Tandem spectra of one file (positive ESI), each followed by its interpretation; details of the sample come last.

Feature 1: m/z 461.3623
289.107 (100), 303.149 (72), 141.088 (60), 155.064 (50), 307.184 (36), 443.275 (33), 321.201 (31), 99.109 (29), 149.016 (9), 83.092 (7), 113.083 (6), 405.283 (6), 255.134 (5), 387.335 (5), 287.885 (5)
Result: Ion formula C29H49O4+; adduct and structure open. This scan alone may not settle the call. Some main peaks are unassigned, so the spectrum may be mixed. Observed at 80.7 min.

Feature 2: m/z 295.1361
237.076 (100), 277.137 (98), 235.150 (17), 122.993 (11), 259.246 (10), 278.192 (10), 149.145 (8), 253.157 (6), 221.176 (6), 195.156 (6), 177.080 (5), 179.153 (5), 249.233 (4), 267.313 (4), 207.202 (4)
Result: Reads as siloxane background ion. This scan alone may not settle the call. Confidence 0.93. Observed at 80.7 min.

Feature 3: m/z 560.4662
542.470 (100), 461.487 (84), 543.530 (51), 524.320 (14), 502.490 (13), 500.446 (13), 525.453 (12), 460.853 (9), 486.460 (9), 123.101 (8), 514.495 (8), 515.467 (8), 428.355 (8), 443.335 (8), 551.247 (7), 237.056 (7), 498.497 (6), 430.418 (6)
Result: Ion formula probably C35H62NO4+. This scan alone may not settle the call. Some main peaks are unassigned, so the spectrum may be mixed. Observed at 80.8 min.

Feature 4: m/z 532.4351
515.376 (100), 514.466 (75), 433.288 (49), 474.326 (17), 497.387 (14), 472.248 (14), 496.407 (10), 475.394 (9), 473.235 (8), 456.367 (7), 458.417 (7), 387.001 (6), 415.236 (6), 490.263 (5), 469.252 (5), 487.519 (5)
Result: Ion formula probably C33H58NO4+. This scan alone may not settle the call. Some main peaks are unassigned, so the spectrum may be mixed. Observed at 80.8 min.

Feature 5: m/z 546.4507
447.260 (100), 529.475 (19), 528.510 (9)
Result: Ion formula probably C34H60NO4+. This scan alone may not settle the call. Some main peaks are unassigned, so the spectrum may be mixed. Observed at 81.1 min.

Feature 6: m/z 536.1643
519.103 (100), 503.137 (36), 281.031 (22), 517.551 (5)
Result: Reads as siloxane background ion. This scan alone may not settle the call. Confidence 0.93. Observed at 81.2 min.

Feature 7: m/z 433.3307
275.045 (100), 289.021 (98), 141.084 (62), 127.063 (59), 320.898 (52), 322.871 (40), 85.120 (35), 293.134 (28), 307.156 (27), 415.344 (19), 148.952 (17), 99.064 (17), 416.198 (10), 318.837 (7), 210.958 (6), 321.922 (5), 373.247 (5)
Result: Ion formula probably C27H45O4+. Another ion of the same compound would help confirm this. Some main peaks are unassigned, so the spectrum may be mixed. Observed at 81.2 min.

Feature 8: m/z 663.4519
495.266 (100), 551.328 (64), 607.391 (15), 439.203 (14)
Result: [M+H]+ of C42H63O4P, probably Tris(2,4-di-tert-butylphenyl)phosphate, CC(C)(C)c1ccc(OP(=O)(Oc2ccc(C(C)(C)C)cc2C(C)(C)C)Oc2ccc(C(C)(C)C)cc2C(C)(C)C)c(C(C)(C)C)c1. Confidence 0.80. Observed at 81.2 min.
Peak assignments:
- m/z 607.391 C38H56O4P+ loss of C4H8
- m/z 551.328 C34H48O4P+
- m/z 495.266 C30H40O4P+
- m/z 439.203 C26H32O4P+
Chance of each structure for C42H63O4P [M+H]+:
- Tris(2,4-di-tert-butylphenyl)phosphate, CC(C)(C)c1ccc(OP(=O)(Oc2ccc(C(C)(C)C)cc2C(C)(C)C)Oc2ccc(C(C)(C)C)cc2C(C)(C)C)c(C(C)(C)C)c1 (80%)
- tris(3,5-ditert-butylphenyl) phosphate, CC(C)(C)c1cc(OP(=O)(Oc2cc(C(C)(C)C)cc(C(C)(C)C)c2)Oc2cc(C(C)(C)C)cc(C(C)(C)C)c2)cc(C(C)(C)C)c1 (4%)
- other (16%)

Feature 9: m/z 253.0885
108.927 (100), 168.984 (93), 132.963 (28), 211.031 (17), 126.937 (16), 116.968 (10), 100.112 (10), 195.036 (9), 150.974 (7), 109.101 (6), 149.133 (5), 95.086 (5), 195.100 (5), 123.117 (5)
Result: Low-mass fragments fit 149.133 C11H17+, 109.101 C8H13+, 95.086 C7H11+. Observed at 81.3 min.

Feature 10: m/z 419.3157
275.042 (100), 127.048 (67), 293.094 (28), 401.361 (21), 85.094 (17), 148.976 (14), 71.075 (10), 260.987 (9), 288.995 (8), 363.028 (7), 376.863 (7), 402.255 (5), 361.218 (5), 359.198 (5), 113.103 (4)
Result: Ion formula C26H43O4+; adduct and structure open. This scan alone may not settle the call. Some main peaks are unassigned, so the spectrum may be mixed. Observed at 81.5 min.

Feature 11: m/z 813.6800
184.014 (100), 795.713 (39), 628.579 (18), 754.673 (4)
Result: Tentatively the lipid SM 42:2;O2 (C47H93N2O6P, [M+H]+). This scan alone may not settle the call. Confidence 0.56. Observed at 81.5 min.
Peak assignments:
- m/z 628.579 C38H79NO3P+

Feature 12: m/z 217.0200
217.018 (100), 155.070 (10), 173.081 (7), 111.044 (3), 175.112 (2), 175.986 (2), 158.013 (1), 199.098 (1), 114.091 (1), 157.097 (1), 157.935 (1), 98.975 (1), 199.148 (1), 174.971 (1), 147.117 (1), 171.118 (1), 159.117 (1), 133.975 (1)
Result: No confident match or formula. Observed at 81.6 min.

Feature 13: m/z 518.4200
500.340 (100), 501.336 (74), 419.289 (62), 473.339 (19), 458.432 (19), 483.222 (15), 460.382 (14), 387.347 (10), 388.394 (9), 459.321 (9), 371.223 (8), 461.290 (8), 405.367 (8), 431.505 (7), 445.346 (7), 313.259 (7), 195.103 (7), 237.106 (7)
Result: Ion formula probably C32H56NO4+. This scan alone may not settle the call. Some main peaks are unassigned, so the spectrum may be mixed. Observed at 81.7 min.

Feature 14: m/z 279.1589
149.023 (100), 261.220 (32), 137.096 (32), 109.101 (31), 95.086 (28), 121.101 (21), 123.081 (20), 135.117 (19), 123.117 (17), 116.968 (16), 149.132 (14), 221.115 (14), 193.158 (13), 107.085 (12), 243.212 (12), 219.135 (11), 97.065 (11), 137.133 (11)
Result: Likely formula C16H22O4 ([M+H]+, ion C16H23O4+). Confidence 0.70. Observed at 81.7 min.
Peak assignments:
- m/z 149.132 C11H17+
- m/z 149.023 C8H5O3+
- m/z 137.133 C10H17+
- m/z 137.096 C9H13O+
- m/z 135.117 C10H15+
- m/z 123.117 C9H15+
- m/z 123.081 C8H11O+
- m/z 121.101 C9H13+
- m/z 109.101 C8H13+
- m/z 107.085 C8H11+
- m/z 97.065 C6H9O+
- m/z 95.086 C7H11+

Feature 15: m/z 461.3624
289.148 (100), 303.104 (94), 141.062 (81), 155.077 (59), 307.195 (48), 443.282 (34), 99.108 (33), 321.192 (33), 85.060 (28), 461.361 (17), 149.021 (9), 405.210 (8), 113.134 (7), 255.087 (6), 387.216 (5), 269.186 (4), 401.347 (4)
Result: Ion formula C29H49O4+; adduct and structure open. This scan alone may not settle the call. Some main peaks are unassigned, so the spectrum may be mixed. Observed at 81.7 min.

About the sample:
Organism or sample type: Mus musculus
Mass spectrometer: LTQ Orbitrap Velos
Material: lung
Method: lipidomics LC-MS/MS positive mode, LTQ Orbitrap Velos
Time: 7 days
Data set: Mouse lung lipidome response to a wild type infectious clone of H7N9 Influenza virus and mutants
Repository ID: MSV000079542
